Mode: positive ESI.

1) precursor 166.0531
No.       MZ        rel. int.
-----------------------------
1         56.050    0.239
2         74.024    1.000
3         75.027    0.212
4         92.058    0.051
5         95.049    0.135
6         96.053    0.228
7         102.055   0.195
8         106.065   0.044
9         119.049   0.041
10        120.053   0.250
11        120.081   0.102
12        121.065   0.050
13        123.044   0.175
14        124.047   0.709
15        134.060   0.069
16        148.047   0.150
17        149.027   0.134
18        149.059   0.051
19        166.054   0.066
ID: Precursor loses NH3 to 149.027. Fragments with one fitting formula: 102.055 C4H8NO2+, 74.024 C2H4NO2+, 56.050 C3H6N+. Elutes at 0.3 min.

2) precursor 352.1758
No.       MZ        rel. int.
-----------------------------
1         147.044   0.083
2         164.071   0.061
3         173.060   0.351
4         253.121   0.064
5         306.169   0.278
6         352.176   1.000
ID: Tentative composition C18H26NO6+. (p = 0.72). Elutes at 1.2 min.
Chance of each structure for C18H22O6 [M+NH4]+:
- aigialomycin D, CC1CC=CC(O)C(O)CCC=Cc2cc(O)cc(O)c2C(=O)O1 0.11
- not listed 0.89
Annotated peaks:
- 147.044: C9H7O2+
- 164.071: C9H10NO2+ loss of C9H16O4
- 173.060: C11H9O2+ loss of C7H17NO4
- 306.169: C17H24NO4+ loss of CH2O2
- 352.176: C18H26NO6+ (precursor)

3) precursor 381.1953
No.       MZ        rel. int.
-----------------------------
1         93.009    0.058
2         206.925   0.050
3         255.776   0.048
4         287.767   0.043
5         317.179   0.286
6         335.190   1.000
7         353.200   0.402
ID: Precursor loses CO to 353.200, CH2O2 to 335.190, CH2O2 + H2O to 317.179. Ranked ion formulas (unconfirmed): C18H29N4O3S+ 0.20; C17H35O5P2+ 0.11. Elutes at 4.5 min.

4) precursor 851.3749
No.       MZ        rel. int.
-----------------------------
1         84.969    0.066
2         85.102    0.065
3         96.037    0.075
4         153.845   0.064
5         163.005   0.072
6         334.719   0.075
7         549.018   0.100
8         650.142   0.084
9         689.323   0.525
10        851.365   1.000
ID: Precursor loses C6H10O5 to 689.323. Fragments with one fitting formula: 85.102 C6H13+. Elutes at 1.9 min.

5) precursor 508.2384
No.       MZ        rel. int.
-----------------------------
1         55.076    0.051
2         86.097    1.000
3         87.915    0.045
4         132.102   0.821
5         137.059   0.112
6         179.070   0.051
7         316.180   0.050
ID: Ranked ion formulas (unconfirmed): C22H38NO12+ 0.56. If C22H38NO12+: fragment formulas: 179.070 C10H11O3+, 137.059 C8H9O2+. Elutes at 0.4 min.

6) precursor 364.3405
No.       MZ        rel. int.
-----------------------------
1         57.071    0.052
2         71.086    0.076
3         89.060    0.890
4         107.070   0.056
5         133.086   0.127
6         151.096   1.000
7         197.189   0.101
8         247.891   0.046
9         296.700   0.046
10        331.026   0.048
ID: Tentatively 2-[2-(2-tetradecoxyethoxy)ethoxy]ethanol, CCCCCCCCCCCCCCOCCOCCOCCO or a related isomer (C20H42O4, [M+NH4]+). Class: Organooxygen compounds. (p = 0.58). Elutes at 7.8 min.
Chance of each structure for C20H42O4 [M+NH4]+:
- 2-[2-(2-tetradecoxyethoxy)ethoxy]ethanol, CCCCCCCCCCCCCCOCCOCCOCCO 0.58
- not listed 0.42
Annotated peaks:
- 57.071: C4H9+
- 71.086: C5H11+
- 107.070: C4H11O3+
- 151.096: C6H15O4+

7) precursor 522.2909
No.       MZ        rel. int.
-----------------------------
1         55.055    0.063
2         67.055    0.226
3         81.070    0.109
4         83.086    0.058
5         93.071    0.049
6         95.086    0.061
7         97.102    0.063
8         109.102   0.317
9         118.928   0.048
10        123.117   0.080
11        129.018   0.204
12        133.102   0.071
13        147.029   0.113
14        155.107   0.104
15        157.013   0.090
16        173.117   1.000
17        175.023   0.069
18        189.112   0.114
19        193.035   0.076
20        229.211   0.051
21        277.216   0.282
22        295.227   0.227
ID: Fragments with one fitting formula: 133.102 C10H13+, 123.117 C9H15+, 109.102 C8H13+, 97.102 C7H13+, 95.086 C7H11+, 83.086 C6H11+, 81.070 C6H9+, 67.055 C5H7+, 55.055 C4H7+. Ranked ion formulas (unconfirmed): C24H44NO11+ 0.48. Elutes at 2.8 min.

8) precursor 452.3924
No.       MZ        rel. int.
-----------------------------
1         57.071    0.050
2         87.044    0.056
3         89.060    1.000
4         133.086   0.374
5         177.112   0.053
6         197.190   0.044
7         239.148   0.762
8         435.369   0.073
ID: [M+NH4]+ of C24H50O6; probably CCCCCCCCCCCCCCOCCOCCOCCOCCOCCO or a near isomer. Class: Organooxygen compounds. (p = 0.75). Elutes at 8.0 min.
Chance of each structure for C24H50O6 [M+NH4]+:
- CCCCCCCCCCCCCCOCCOCCOCCOCCOCCO 0.75
- not listed 0.25
Annotated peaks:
- 57.071: C4H9+
- 87.044: C4H7O2+
- 197.190: C13H25O+
- 435.369: C24H51O6+ loss of NH3

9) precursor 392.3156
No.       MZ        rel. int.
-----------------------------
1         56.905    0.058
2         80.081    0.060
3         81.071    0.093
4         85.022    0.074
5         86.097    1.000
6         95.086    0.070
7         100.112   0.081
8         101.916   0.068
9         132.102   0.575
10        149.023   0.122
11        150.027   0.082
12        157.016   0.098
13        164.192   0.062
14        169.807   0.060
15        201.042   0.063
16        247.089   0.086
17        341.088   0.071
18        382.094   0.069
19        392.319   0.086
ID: C24H42NO3+; most likely C24H41NO3 as [M+H]+. No structure assigned. Class: Carboxylic acids and derivatives. (p = 0.92). Elutes at 4.6 min.
Annotated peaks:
- 81.071: C6H9+
- 86.097: C5H12N+
- 95.086: C7H11+
- 100.112: C6H14N+
- 132.102: C6H14NO2+
- 149.023: C8H5O3+
- 392.319: C24H42NO3+ (precursor)

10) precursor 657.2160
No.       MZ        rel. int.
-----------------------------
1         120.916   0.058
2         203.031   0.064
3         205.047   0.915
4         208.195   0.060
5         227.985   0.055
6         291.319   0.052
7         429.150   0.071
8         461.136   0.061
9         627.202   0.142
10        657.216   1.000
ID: Ranked ion formulas (unconfirmed): C28H37N2O16+ 0.10. Elutes at 1.3 min.

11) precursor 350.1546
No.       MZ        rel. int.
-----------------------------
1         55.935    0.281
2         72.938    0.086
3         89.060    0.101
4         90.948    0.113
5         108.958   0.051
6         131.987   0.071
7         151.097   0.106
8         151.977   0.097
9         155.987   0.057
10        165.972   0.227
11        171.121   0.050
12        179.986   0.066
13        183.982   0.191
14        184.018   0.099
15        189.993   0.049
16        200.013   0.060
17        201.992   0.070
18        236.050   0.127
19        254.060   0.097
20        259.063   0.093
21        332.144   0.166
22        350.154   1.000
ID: Probably not a sample metabolite as such: iron adduct ion, FeC18H30O3+. (p = 0.92). Elutes at 4.5 min.

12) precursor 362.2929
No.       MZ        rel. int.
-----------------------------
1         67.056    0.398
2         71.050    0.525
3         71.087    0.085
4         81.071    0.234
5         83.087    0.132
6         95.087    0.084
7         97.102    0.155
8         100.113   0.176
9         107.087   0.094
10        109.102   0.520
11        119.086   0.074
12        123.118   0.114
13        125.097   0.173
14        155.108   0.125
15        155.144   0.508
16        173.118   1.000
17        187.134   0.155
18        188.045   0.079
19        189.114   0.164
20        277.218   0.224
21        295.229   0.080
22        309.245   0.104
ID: Tentatively the lipid FA 19:1;O3 (C19H36O5, [M+NH4]+). (p = 0.64). Elutes at 3.4 min.
Annotated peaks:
- 67.056: C5H7+
- 71.050: C4H7O+
- 71.087: C5H11+
- 81.071: C6H9+
- 83.087: C6H11+
- 95.087: C7H11+
- 97.102: C7H13+
- 107.087: C8H11+
- 109.102: C8H13+
- 119.086: C9H11+
- 123.118: C9H15+
- 125.097: C8H13O+
- 155.144: C10H19O+
- 173.118: C9H17O3+ loss of C10H23NO2
- 187.134: C10H19O3+ loss of C9H21NO2
- 189.114: C9H17O4+ loss of C10H23NO
- 277.218: C18H29O2+ loss of CH11NO3
- 295.229: C18H31O3+ loss of CH9NO2
- 309.245: C19H33O3+ loss of 2 H2O + NH3

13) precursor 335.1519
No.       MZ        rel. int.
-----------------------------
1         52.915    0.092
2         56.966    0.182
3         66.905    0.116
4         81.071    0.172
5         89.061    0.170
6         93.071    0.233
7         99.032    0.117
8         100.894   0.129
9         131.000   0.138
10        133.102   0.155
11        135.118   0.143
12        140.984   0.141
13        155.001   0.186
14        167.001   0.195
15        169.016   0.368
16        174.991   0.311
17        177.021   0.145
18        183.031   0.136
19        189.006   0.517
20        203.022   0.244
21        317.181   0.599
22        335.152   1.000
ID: Fragments with one fitting formula: 135.118 C10H15+, 133.102 C10H13+, 93.071 C7H9+, 89.061 C4H9O2+, 81.071 C6H9+. Elutes at 4.5 min.

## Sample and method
Organism or sample type: Solanum tuberosum
Instrument: Orbitrap
Material: tuber skin (periderm)
Extract: methanol with 1% acetic acid
Keywords: Solanum tuberosum, Colletotrichum coccodes, plant-pathogen interaction
Repository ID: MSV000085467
